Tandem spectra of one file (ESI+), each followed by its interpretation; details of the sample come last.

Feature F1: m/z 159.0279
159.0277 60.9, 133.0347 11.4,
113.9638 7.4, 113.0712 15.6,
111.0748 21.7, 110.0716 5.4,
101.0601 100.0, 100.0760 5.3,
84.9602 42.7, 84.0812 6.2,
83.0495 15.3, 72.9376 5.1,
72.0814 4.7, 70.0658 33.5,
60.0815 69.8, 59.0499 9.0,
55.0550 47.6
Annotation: Fragments with one fitting formula: 83.0495 C5H7O+, 59.0499 C3H7O+, 55.0550 C4H7+. RT 16 s.

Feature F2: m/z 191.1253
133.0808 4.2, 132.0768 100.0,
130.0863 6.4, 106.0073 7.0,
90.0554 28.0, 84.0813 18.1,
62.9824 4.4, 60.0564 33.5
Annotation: Fragments with one fitting formula: 84.0813 C5H10N+. RT 17 s.

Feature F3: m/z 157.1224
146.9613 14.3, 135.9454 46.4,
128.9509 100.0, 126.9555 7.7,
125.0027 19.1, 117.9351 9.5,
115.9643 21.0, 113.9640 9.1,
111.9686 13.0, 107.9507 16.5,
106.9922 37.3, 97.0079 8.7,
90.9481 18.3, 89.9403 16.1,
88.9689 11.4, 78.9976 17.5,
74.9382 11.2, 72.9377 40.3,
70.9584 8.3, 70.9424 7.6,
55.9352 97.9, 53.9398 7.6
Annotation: Ion formula probably C9H17O2+. A better scan would help confirm this. Much of the strong signal is not assigned to this ion. RT 14 s.

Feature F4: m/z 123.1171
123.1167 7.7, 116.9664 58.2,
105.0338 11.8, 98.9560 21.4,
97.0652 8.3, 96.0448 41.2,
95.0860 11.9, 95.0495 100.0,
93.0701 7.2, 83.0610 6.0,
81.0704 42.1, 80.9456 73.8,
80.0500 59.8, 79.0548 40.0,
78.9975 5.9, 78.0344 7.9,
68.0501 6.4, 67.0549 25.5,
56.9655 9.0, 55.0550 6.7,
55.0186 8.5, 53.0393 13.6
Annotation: Ion formula C9H15+; adduct and structure open. A better scan would help confirm this. RT 14 s.

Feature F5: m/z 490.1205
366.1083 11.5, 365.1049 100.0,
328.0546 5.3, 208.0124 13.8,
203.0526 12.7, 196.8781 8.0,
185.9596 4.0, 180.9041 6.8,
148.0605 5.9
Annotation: Formula candidates: C18H25N3O11P+ 0.13. RT 18 s.

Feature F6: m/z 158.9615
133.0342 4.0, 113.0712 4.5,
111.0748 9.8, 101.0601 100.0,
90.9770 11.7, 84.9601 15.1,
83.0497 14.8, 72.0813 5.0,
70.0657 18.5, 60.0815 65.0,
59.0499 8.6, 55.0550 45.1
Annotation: Reads as inorganic or metal-containing ion. A better scan would help confirm this. RT 15 s.

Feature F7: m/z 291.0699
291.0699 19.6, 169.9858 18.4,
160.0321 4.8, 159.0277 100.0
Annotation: [M+Na]+ of C10H12N4O5, probably Inosine, O=c1nc[nH]c2c1ncn2C1OC(CO)C(O)C1O. Class: Purine nucleosides. RT 16 s.
Candidates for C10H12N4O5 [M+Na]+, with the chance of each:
Inosine, O=c1nc[nH]c2c1ncn2C1OC(CO)C(O)C1O, p=74%
Allopurinol riboside, OCC1OC(n2ncc3c(O)ncnc32)C(O)C1O, p=4%
not listed, p=22%
Peak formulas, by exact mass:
159.0277 C5H4N4NaO+ (C5H8O4 lost)
291.0699 C10H12N4NaO5+ precursor

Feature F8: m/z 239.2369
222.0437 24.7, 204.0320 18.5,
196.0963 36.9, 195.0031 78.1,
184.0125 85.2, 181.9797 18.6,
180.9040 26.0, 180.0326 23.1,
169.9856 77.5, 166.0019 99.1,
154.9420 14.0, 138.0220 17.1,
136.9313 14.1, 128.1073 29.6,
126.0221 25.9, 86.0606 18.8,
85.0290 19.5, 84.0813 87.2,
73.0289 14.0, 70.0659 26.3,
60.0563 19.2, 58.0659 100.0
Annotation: No annotation. RT 14 s.

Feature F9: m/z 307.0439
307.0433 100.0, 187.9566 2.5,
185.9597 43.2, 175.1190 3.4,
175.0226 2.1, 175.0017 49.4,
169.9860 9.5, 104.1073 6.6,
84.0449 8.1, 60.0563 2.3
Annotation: [M+K]+ of C10H12N4O5, probably Inosine, O=c1nc[nH]c2c1ncn2C1OC(CO)C(O)C1O. This ion alone may not settle the call. RT 15 s.
Peak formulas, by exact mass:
84.0449 C4H6NO+
169.9860 C4H5KNO4+ (C6H7N3O lost)
175.0017 C5H4KN4O+ (C5H8O4 lost)
307.0433 C10H12KN4O5+ precursor

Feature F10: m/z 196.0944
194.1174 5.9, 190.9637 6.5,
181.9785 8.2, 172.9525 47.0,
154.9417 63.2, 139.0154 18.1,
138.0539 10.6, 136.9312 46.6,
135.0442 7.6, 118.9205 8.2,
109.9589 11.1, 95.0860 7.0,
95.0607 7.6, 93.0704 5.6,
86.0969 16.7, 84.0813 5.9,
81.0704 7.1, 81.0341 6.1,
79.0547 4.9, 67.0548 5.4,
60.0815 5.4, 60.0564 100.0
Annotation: Fragments with one fitting formula: 95.0860 C7H11+, 86.0969 C5H12N+, 84.0813 C5H10N+, 81.0704 C6H9+, 67.0548 C5H7+, 60.0815 C3H10N+. RT 20 s.

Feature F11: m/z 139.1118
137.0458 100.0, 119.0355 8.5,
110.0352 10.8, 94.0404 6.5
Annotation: Ion formula C9H15O+; adduct and structure open. A better scan would help confirm this. Much of the strong signal is not assigned to this ion. RT 14 s.

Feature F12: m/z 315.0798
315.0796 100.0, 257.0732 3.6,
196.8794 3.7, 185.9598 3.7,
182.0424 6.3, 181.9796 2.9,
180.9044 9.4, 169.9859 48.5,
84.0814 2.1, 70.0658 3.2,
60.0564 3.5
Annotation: Tentatively EDTA, O=C(O)CN(CCN(CC(=O)O)CC(=O)O)CC(=O)O (C10H16N2O8, [M+Na]+). RT 19 s.
Candidates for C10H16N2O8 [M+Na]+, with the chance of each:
EDTA, O=C(O)CN(CCN(CC(=O)O)CC(=O)O)CC(=O)O, p=69%
O=CC(O)N(CCN(CC(=O)O)CC(=O)O)CC(=O)O, p=3%
not listed, p=28%
Peak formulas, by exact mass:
70.0658 C4H8N+
84.0814 C5H10N+
182.0424 C6H9NNaO4+ (C4H7NO4 lost)
315.0796 C10H16N2NaO8+ precursor

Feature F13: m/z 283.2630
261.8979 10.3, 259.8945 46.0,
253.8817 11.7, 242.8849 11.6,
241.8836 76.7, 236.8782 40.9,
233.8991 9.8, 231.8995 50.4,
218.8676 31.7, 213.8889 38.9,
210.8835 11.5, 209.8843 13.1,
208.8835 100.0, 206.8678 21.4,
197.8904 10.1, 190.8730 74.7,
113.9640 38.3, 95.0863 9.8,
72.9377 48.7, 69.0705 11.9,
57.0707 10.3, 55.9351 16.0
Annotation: Reads as inorganic or metal-containing ion. RT 13 s.

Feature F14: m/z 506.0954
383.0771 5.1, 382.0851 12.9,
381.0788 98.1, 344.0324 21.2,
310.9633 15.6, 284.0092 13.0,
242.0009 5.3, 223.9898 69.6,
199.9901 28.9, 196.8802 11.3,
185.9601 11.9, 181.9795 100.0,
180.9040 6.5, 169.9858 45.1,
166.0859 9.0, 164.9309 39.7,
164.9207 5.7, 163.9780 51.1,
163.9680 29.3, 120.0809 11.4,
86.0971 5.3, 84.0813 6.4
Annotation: Fragments with one fitting formula: 120.0809 C8H10N+, 86.0971 C5H12N+, 84.0813 C5H10N+. RT 20 s.

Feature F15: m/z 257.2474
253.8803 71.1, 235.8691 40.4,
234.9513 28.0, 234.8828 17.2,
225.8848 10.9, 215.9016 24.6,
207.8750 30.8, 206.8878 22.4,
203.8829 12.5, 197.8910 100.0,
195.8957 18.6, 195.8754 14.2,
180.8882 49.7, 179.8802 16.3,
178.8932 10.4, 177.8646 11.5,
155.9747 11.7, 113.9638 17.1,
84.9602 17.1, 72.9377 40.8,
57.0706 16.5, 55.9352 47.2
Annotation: Reads as inorganic or metal-containing ion. RT 13 s.

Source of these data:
Organism or sample type: Mus musculus
MS platform: Q Exactive
Method: C8 column, positive mode, Q Exactive
Latitude and longitude as deposited: 35.19 N, 97.44 W
Extract: methanol-water (1:1)
Material: heart slices
Data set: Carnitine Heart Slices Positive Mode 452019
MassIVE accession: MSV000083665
